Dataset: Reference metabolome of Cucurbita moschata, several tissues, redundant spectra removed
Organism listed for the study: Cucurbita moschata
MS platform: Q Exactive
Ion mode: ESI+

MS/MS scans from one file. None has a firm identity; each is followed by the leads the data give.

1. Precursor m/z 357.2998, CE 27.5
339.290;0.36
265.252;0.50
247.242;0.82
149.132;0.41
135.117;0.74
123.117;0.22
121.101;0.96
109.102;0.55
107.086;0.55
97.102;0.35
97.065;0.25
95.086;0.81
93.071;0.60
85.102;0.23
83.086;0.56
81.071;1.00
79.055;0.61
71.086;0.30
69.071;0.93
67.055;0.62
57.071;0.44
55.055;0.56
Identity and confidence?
Tentatively the lipid MG 18:1 (C21H40O4, [M+H]+).
Assigned peaks: 55.055 C4H7+; 57.071 C4H9+; 67.055 C5H7+; 69.071 C5H9+; 71.086 C5H11+; 79.055 C6H7+; 81.071 C6H9+; 83.086 C6H11+; 85.102 C6H13+; 93.071 C7H9+; 95.086 C7H11+; 97.065 C6H9O+; 97.102 C7H13+; 107.086 C8H11+; 109.102 C8H13+; 121.101 C9H13+; 123.117 C9H15+; 135.117 C10H15+; 149.132 C11H17+; 247.242 C18H31+; 339.290 C21H39O3+ (loss of H2O)

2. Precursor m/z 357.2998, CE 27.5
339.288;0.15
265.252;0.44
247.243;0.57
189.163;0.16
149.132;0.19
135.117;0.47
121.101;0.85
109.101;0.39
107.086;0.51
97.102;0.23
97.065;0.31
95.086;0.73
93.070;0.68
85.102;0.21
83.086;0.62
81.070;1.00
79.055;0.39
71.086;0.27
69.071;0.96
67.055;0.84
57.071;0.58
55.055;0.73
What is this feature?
Tentatively the lipid MG 18:1 (C21H40O4, [M+H]+).
Assigned peaks: 55.055 C4H7+; 57.071 C4H9+; 67.055 C5H7+; 69.071 C5H9+; 71.086 C5H11+; 79.055 C6H7+; 81.070 C6H9+; 83.086 C6H11+; 85.102 C6H13+; 93.070 C7H9+; 95.086 C7H11+; 97.065 C6H9O+; 97.102 C7H13+; 107.086 C8H11+; 109.101 C8H13+; 121.101 C9H13+; 135.117 C10H15+; 149.132 C11H17+; 247.243 C18H31+; 265.252 C18H33O+ (loss of C3H8O3)

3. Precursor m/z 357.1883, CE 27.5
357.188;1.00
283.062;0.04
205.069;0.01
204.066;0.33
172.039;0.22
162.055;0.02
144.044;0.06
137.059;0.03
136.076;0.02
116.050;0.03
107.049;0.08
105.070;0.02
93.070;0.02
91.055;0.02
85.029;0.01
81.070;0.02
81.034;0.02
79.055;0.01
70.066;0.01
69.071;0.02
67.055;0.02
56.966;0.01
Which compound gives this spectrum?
Fragments with one fitting formula: 144.044 C9H6NO+, 136.076 C8H10NO+, 116.050 C8H6N+, 107.049 C7H7O+, 93.070 C7H9+, 91.055 C7H7+, 81.070 C6H9+, 81.034 C5H5O+.

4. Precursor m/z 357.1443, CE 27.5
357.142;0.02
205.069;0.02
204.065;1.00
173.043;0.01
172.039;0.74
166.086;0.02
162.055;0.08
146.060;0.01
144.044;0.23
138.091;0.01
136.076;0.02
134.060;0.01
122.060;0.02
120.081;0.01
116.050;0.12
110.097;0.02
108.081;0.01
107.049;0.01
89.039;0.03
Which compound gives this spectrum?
Likely formula C19H20N2O5 ([M+H]+, ion C19H21N2O5+).
Assigned peaks: 116.050 C8H6N+; 144.044 C9H6NO+; 162.055 C9H8NO2+; 172.039 C10H6NO2+; 204.065 C11H10NO3+; 357.142 C19H21N2O5+ (precursor)

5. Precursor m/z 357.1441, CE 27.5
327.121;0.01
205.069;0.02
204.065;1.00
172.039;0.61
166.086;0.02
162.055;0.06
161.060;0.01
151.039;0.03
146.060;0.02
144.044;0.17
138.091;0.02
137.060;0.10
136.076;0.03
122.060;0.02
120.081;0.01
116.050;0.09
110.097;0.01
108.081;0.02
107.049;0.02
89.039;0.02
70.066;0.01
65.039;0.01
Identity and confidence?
Likely formula C19H20N2O5 ([M+H]+, ion C19H21N2O5+).
Assigned peaks: 116.050 C8H6N+; 137.060 C8H9O2+; 144.044 C9H6NO+; 162.055 C9H8NO2+; 172.039 C10H6NO2+; 204.065 C11H10NO3+

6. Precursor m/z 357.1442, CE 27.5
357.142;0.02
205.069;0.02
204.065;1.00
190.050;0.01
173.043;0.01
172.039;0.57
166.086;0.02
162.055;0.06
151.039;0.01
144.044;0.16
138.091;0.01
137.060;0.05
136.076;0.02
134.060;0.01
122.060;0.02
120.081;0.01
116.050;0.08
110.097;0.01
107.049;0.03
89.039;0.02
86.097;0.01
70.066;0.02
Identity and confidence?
Likely formula C19H20N2O5 ([M+H]+, ion C19H21N2O5+).
Assigned peaks: 116.050 C8H6N+; 137.060 C8H9O2+; 144.044 C9H6NO+; 162.055 C9H8NO2+; 172.039 C10H6NO2+; 204.065 C11H10NO3+; 357.142 C19H21N2O5+ (precursor)

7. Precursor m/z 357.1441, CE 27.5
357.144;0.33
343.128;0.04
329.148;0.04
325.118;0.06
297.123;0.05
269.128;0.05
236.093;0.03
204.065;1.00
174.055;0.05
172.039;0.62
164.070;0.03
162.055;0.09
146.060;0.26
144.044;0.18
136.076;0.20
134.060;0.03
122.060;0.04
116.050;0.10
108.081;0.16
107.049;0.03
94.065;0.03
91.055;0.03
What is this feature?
Likely formula C19H20N2O5 ([M+H]+, ion C19H21N2O5+).
Assigned peaks: 108.081 C7H10N+; 116.050 C8H6N+; 122.060 C7H8NO+; 136.076 C8H10NO+; 144.044 C9H6NO+; 146.060 C9H8NO+; 162.055 C9H8NO2+; 172.039 C10H6NO2+; 174.055 C10H8NO2+; 204.065 C11H10NO3+; 297.123 C17H17N2O3+ (loss of C2H4O2); 357.144 C19H21N2O5+ (precursor)

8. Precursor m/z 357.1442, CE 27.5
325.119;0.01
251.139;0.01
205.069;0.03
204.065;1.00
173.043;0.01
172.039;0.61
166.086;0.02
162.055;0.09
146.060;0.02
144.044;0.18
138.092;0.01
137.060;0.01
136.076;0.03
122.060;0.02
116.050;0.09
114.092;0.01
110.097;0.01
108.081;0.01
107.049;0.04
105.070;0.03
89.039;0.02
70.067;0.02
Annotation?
Likely formula C19H20N2O5 ([M+H]+, ion C19H21N2O5+).
Assigned peaks: 116.050 C8H6N+; 144.044 C9H6NO+; 162.055 C9H8NO2+; 172.039 C10H6NO2+; 204.065 C11H10NO3+

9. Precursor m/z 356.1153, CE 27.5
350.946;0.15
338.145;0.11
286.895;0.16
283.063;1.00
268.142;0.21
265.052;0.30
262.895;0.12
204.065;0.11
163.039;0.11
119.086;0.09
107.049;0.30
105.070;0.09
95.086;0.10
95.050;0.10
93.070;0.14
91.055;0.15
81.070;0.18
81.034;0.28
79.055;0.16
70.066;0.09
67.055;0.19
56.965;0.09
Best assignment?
Neutral losses: C3H9NO2 to 265.052. Fragments with one fitting formula: 119.086 C9H11+, 107.049 C7H7O+, 105.070 C8H9+, 95.086 C7H11+, 95.050 C6H7O+, 93.070 C7H9+, 91.055 C7H7+, 81.070 C6H9+, 81.034 C5H5O+, 79.055 C6H7+, 70.066 C4H8N+.

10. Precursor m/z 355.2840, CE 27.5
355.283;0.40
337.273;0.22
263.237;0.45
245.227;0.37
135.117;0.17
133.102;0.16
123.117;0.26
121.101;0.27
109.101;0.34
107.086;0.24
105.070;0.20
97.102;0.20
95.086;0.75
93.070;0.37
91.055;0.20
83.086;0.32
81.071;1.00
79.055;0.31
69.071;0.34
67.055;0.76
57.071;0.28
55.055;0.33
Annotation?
Likely formula C21H38O4 ([M+H]+, ion C21H39O4+).
Assigned peaks: 55.055 C4H7+; 57.071 C4H9+; 67.055 C5H7+; 69.071 C5H9+; 79.055 C6H7+; 81.071 C6H9+; 83.086 C6H11+; 91.055 C7H7+; 93.070 C7H9+; 95.086 C7H11+; 97.102 C7H13+; 105.070 C8H9+; 107.086 C8H11+; 109.101 C8H13+; 121.101 C9H13+; 123.117 C9H15+; 133.102 C10H13+; 135.117 C10H15+; 245.227 C18H29+; 263.237 C18H31O+ (loss of C3H8O3); 355.283 C21H39O4+ (precursor)

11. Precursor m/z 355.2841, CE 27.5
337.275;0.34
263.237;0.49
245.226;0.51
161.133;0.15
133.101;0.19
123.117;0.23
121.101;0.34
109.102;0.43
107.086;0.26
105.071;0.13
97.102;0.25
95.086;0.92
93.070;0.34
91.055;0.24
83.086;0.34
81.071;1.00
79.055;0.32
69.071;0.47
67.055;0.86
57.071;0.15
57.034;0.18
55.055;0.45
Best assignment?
Likely formula C21H38O4 ([M+H]+, ion C21H39O4+).
Assigned peaks: 55.055 C4H7+; 57.034 C3H5O+; 57.071 C4H9+; 67.055 C5H7+; 69.071 C5H9+; 79.055 C6H7+; 81.071 C6H9+; 83.086 C6H11+; 91.055 C7H7+; 93.070 C7H9+; 95.086 C7H11+; 97.102 C7H13+; 105.071 C8H9+; 107.086 C8H11+; 109.102 C8H13+; 121.101 C9H13+; 123.117 C9H15+; 133.101 C10H13+; 161.133 C12H17+; 245.226 C18H29+; 263.237 C18H31O+ (loss of C3H8O3); 337.275 C21H37O3+ (loss of H2O)

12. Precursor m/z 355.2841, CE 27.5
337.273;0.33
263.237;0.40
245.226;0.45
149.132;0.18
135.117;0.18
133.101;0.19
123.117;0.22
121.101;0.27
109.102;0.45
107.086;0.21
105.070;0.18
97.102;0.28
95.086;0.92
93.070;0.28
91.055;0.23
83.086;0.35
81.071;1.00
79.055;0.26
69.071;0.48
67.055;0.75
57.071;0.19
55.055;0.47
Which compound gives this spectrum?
Likely formula C21H38O4 ([M+H]+, ion C21H39O4+).
Assigned peaks: 55.055 C4H7+; 57.071 C4H9+; 67.055 C5H7+; 69.071 C5H9+; 79.055 C6H7+; 81.071 C6H9+; 83.086 C6H11+; 91.055 C7H7+; 93.070 C7H9+; 95.086 C7H11+; 97.102 C7H13+; 105.070 C8H9+; 107.086 C8H11+; 109.102 C8H13+; 121.101 C9H13+; 123.117 C9H15+; 133.101 C10H13+; 135.117 C10H15+; 149.132 C11H17+; 245.226 C18H29+; 263.237 C18H31O+ (loss of C3H8O3)

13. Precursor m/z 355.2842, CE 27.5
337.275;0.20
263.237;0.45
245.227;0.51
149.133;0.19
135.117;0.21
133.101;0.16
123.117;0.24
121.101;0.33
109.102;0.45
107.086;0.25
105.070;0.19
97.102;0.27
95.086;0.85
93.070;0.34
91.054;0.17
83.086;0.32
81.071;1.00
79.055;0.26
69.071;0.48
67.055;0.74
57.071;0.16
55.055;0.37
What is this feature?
Likely formula C21H38O4 ([M+H]+, ion C21H39O4+).
Assigned peaks: 55.055 C4H7+; 57.071 C4H9+; 67.055 C5H7+; 69.071 C5H9+; 79.055 C6H7+; 81.071 C6H9+; 83.086 C6H11+; 91.054 C7H7+; 93.070 C7H9+; 95.086 C7H11+; 97.102 C7H13+; 105.070 C8H9+; 107.086 C8H11+; 109.102 C8H13+; 121.101 C9H13+; 123.117 C9H15+; 133.101 C10H13+; 135.117 C10H15+; 149.133 C11H17+; 245.227 C18H29+; 263.237 C18H31O+ (loss of C3H8O3); 337.275 C21H37O3+ (loss of H2O)

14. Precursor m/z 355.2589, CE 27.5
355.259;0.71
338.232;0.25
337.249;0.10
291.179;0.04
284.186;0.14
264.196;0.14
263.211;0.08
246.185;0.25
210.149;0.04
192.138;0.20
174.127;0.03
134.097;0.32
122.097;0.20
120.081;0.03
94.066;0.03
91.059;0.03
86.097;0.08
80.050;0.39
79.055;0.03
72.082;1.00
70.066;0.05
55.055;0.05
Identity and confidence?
Likely formula C19H34N2O4 ([M+H]+, ion C19H35N2O4+).
Assigned peaks: 55.055 C4H7+; 70.066 C4H8N+; 72.082 C4H10N+; 80.050 C5H6N+; 86.097 C5H12N+; 122.097 C8H12N+; 134.097 C9H12N+; 192.138 C12H18NO+; 246.185 C16H24NO+; 264.196 C16H26NO2+ (loss of C3H9NO2); 284.186 C15H26NO4+ (loss of C4H9N); 337.249 C19H33N2O3+ (loss of H2O); 338.232 C19H32NO4+ (loss of NH3); 355.259 C19H35N2O4+ (precursor)

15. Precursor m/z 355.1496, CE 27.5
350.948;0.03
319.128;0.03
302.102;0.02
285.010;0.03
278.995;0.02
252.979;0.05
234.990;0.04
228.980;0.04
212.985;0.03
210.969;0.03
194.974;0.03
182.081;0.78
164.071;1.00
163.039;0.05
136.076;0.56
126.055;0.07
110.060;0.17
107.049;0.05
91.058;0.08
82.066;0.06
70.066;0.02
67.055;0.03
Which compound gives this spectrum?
Tentative formulas, best first: C16H23N2O7+ (score 0.53, explains 63%). Top candidate: [M+H]+ of C16H22N2O7. Assuming C16H23N2O7+: main product ions: 182.081 C9H12NO3+, 164.071 C9H10NO2+, 163.039 C9H7O3+, 136.076 C8H10NO+, 126.055 C6H8NO2+, 110.060 C6H8NO+, 107.049 C7H7O+, 82.066 C5H8N+.
